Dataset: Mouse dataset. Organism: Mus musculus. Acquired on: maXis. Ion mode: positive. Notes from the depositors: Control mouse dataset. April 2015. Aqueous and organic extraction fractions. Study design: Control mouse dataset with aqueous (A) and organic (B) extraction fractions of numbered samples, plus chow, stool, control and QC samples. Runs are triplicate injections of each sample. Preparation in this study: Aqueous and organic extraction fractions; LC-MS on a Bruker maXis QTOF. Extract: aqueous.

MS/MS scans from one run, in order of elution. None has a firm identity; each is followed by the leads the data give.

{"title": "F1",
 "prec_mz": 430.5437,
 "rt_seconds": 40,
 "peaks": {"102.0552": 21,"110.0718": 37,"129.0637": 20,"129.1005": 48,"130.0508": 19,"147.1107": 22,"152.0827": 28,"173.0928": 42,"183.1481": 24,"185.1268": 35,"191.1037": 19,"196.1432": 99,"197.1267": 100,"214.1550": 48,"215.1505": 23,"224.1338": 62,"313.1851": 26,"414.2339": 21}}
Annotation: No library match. Formula: undetermined. Fragments with one fitting formula: 102.0552 C4H8NO2+.

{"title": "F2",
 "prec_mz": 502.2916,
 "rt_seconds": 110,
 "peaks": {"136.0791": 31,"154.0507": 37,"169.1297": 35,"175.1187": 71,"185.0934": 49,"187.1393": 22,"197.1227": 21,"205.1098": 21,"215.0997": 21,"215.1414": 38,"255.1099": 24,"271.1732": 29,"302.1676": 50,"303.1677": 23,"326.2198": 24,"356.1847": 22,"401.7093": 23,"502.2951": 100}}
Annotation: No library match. Formula: undetermined.

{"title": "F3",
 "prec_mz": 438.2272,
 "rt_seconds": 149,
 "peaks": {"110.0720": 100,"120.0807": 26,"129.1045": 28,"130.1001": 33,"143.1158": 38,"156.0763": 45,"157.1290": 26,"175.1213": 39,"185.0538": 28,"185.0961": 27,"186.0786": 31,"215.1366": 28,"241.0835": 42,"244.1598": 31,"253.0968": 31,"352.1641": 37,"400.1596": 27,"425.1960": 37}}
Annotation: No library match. Formula: undetermined.

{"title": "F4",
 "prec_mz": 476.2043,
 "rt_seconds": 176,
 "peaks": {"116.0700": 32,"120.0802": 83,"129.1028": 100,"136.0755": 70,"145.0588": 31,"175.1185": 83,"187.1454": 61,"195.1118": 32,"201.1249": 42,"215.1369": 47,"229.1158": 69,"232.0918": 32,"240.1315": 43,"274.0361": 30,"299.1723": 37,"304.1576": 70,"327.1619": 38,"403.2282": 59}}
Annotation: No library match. Ranked ion formulas (unconfirmed): C20H34N3O8S+ (90% of fragment height). Fragments with one fitting formula: 116.0700 C5H10NO2+.

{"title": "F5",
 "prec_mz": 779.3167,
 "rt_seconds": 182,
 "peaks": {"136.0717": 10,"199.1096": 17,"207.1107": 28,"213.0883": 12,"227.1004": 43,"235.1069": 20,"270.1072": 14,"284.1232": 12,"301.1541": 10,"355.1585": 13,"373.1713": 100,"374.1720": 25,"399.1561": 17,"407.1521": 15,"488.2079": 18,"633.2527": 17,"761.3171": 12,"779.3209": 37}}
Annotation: Ion C33H47N8O14+, likely [M+H]+ of C33H46N8O14; structure open. Likely class: Polypeptides.
Chance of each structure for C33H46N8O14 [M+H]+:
- CC(NC(=O)CNC(=O)C(CCC(=O)O)NC(=O)C1CCCN1C(=O)C(CC(=O)O)NC(=O)CNC(=O)C(Cc1ccccc1)NC(=O)C(N)CO)C(=O)O (in silico) 0.13
- other 0.87
Fragment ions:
- m/z 136.0717 C3H10N3O3+
- m/z 213.0883 C10H9N6+
- m/z 235.1069 C12H15N2O3+
- m/z 301.1541 C17H21N2O3+
- m/z 779.3209 precursor

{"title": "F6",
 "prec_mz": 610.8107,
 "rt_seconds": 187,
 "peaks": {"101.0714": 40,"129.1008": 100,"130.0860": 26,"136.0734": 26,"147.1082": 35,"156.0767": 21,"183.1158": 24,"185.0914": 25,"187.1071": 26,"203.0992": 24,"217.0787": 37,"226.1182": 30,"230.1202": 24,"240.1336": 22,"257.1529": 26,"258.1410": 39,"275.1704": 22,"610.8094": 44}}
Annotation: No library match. Formula: undetermined. Fragments with one fitting formula: 101.0714 C4H9N2O+.

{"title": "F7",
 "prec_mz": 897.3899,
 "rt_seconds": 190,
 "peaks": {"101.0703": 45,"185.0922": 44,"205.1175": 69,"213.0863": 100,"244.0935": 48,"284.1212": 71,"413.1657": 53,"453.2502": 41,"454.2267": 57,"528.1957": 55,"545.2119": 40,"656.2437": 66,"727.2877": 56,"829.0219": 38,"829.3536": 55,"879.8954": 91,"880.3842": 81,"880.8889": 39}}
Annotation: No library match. Formula: undetermined. Fragments with one fitting formula: 101.0703 C4H9N2O+.

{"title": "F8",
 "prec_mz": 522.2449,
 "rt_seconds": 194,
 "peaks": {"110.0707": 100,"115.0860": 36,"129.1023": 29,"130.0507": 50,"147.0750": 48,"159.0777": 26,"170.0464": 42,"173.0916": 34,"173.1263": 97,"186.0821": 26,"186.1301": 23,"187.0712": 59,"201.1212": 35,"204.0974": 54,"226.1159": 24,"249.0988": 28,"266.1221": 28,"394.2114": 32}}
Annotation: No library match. Formula: undetermined. Fragments with one fitting formula: 147.0750 C5H11N2O3+, 115.0860 C5H11N2O+.
